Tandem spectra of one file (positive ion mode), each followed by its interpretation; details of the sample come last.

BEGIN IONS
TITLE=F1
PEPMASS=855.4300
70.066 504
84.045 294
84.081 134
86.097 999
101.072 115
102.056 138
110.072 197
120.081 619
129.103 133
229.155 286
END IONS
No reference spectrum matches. No confident formula. By mass alone: 120.081 C8H10N+, 102.056 C4H8NO2+, 101.072 C4H9N2O+, 86.097 C5H12N+, 84.081 C5H10N+, 84.045 C4H6NO+, 70.066 C4H8N+. Possible markers: 120.081 (phenylalanine immonium), 86.097 (leucine or isoleucine immonium), 84.045 (glutamate or glutamine fragment). It comes off at 10.1 min.

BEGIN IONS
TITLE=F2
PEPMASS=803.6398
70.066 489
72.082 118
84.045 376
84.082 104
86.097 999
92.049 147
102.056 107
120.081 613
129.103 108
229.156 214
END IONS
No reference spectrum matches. No confident formula. By mass alone: 120.081 C8H10N+, 102.056 C4H8NO2+, 86.097 C5H12N+, 84.082 C5H10N+, 84.045 C4H6NO+, 72.082 C4H10N+, 70.066 C4H8N+. Possible markers: 120.081 (phenylalanine immonium), 86.097 (leucine or isoleucine immonium), 84.045 (glutamate or glutamine fragment). It comes off at 10.1 min.

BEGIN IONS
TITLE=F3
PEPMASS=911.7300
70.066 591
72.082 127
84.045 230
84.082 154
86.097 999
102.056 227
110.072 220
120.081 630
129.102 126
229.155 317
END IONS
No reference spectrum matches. No confident formula. By mass alone: 120.081 C8H10N+, 102.056 C4H8NO2+, 86.097 C5H12N+, 84.082 C5H10N+, 84.045 C4H6NO+, 72.082 C4H10N+, 70.066 C4H8N+. Possible markers: 120.081 (phenylalanine immonium), 86.097 (leucine or isoleucine immonium), 84.082 (lysine or pipecolate immonium). It comes off at 10.1 min.

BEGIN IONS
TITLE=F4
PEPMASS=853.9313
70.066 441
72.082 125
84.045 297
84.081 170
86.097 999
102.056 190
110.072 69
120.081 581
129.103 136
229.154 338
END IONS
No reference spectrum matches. No confident formula. By mass alone: 120.081 C8H10N+, 102.056 C4H8NO2+, 86.097 C5H12N+, 84.081 C5H10N+, 84.045 C4H6NO+, 72.082 C4H10N+, 70.066 C4H8N+. Possible markers: 120.081 (phenylalanine immonium), 86.097 (leucine or isoleucine immonium), 84.081 (lysine or pipecolate immonium). It comes off at 10.2 min.

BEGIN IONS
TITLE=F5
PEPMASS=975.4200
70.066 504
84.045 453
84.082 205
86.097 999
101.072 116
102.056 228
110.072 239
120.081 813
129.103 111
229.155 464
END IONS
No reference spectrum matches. No confident formula. By mass alone: 120.081 C8H10N+, 102.056 C4H8NO2+, 101.072 C4H9N2O+, 86.097 C5H12N+, 84.082 C5H10N+, 84.045 C4H6NO+, 70.066 C4H8N+. Possible markers: 120.081 (phenylalanine immonium), 86.097 (leucine or isoleucine immonium), 84.082 (lysine or pipecolate immonium). It comes off at 10.0 min.

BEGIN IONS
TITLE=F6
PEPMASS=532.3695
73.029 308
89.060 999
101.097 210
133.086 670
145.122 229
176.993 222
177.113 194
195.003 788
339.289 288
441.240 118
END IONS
Likely formula C24H50O11 ([M+NH4]+, ion C24H54NO11+). Confidence 0.75. It comes off at 10.1 min.
Peak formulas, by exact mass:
- 339.289 C21H39O3+
- 177.113 C8H17O4+
- 145.122 C8H17O2+
- 133.086 C6H13O3+
- 101.097 C6H13O+
- 89.060 C4H9O2+
- 73.029 C3H5O2+
Ranked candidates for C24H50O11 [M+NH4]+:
- 0.44 CCCCOCCOCCOCCOCCOCCOCCOCCOCCOCCOCCO
- 0.04 CCCCC(O)COCCOCCOCCOCCOCCOCCOCCOCCOCCO
- 0.52 other

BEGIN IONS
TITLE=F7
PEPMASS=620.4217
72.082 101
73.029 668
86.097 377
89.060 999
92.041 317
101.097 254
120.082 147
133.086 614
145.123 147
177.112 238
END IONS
Tentative composition C28H62NO13+. Confidence 0.64. It comes off at 10.2 min.
Peak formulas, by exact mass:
- 177.112 C8H17O4+
- 145.123 C8H17O2+
- 133.086 C6H13O3+
- 101.097 C6H13O+
- 89.060 C4H9O2+
- 73.029 C3H5O2+

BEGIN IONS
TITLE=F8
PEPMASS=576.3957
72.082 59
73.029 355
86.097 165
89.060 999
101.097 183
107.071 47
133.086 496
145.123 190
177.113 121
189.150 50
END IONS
Tentatively CCCCOCCOCCOCCOCCOCCOCCOCCOCCOCCOCCOCCO (C26H54O12, [M+NH4]+). Confidence 0.64. It comes off at 10.1 min.
Peak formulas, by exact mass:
- 189.150 C10H21O3+
- 177.113 C8H17O4+
- 145.123 C8H17O2+
- 133.086 C6H13O3+
- 107.071 C4H11O3+
- 101.097 C6H13O+
- 89.060 C4H9O2+
- 73.029 C3H5O2+
Ranked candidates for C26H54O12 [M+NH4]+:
- 0.64 CCCCOCCOCCOCCOCCOCCOCCOCCOCCOCCOCCOCCO
- 0.36 other

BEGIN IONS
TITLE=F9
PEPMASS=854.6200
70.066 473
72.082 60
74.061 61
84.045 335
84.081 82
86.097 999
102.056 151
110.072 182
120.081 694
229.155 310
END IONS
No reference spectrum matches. No confident formula. By mass alone: 120.081 C8H10N+, 102.056 C4H8NO2+, 86.097 C5H12N+, 84.081 C5H10N+, 84.045 C4H6NO+, 74.061 C3H8NO+, 72.082 C4H10N+, 70.066 C4H8N+. Possible markers: 120.081 (phenylalanine immonium), 86.097 (leucine or isoleucine immonium), 84.045 (glutamate or glutamine fragment). It comes off at 10.3 min.

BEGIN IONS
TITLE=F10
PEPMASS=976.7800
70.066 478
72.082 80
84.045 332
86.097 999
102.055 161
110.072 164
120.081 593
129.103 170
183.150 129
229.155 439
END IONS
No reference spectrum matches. No confident formula. By mass alone: 120.081 C8H10N+, 102.055 C4H8NO2+, 86.097 C5H12N+, 84.045 C4H6NO+, 72.082 C4H10N+, 70.066 C4H8N+. Possible markers: 120.081 (phenylalanine immonium), 86.097 (leucine or isoleucine immonium), 84.045 (glutamate or glutamine fragment). It comes off at 10.1 min.

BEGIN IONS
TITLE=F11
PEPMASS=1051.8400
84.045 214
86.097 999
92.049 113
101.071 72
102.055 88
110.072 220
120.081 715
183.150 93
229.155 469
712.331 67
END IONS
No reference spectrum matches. No confident formula. By mass alone: 120.081 C8H10N+, 102.055 C4H8NO2+, 101.071 C4H9N2O+, 86.097 C5H12N+, 84.045 C4H6NO+. Possible markers: 120.081 (phenylalanine immonium), 86.097 (leucine or isoleucine immonium), 84.045 (glutamate or glutamine fragment). It comes off at 10.0 min.

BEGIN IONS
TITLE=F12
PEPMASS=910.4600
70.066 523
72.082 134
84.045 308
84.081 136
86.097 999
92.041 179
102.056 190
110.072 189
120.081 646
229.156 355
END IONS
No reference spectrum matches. No confident formula. By mass alone: 120.081 C8H10N+, 102.056 C4H8NO2+, 86.097 C5H12N+, 84.081 C5H10N+, 84.045 C4H6NO+, 72.082 C4H10N+, 70.066 C4H8N+. Possible markers: 120.081 (phenylalanine immonium), 86.097 (leucine or isoleucine immonium), 84.045 (glutamate or glutamine fragment). It comes off at 10.0 min.

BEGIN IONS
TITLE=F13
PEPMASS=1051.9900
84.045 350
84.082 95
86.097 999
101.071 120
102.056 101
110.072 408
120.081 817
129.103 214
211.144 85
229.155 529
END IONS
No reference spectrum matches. No confident formula. By mass alone: 120.081 C8H10N+, 102.056 C4H8NO2+, 101.071 C4H9N2O+, 86.097 C5H12N+, 84.082 C5H10N+, 84.045 C4H6NO+. Possible markers: 120.081 (phenylalanine immonium), 86.097 (leucine or isoleucine immonium), 84.045 (glutamate or glutamine fragment). It comes off at 10.1 min.

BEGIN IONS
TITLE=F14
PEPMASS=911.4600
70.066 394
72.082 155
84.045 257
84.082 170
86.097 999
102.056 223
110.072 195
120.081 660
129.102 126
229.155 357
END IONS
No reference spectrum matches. No confident formula. By mass alone: 120.081 C8H10N+, 102.056 C4H8NO2+, 86.097 C5H12N+, 84.082 C5H10N+, 84.045 C4H6NO+, 72.082 C4H10N+, 70.066 C4H8N+. Possible markers: 120.081 (phenylalanine immonium), 86.097 (leucine or isoleucine immonium), 84.082 (lysine or pipecolate immonium). It comes off at 10.0 min.

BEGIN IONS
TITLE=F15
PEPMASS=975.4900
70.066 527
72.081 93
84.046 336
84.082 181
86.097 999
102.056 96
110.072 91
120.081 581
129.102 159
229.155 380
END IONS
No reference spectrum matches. No confident formula. By mass alone: 120.081 C8H10N+, 102.056 C4H8NO2+, 86.097 C5H12N+, 84.082 C5H10N+, 84.046 C4H6NO+, 72.081 C4H10N+, 70.066 C4H8N+. Possible markers: 120.081 (phenylalanine immonium), 86.097 (leucine or isoleucine immonium), 84.082 (lysine or pipecolate immonium). It comes off at 10.0 min.

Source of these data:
Sample origin: Nostoc punctiforme
Instrument: Q Exactive
Preparation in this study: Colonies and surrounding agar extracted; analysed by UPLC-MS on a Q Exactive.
Sample: genotype: pks2 knockout; extract: colony and surrounding agar; strain: ATCC 29133 (PCC 73102)
Project: Nostoc punctiforme ATCC 29133
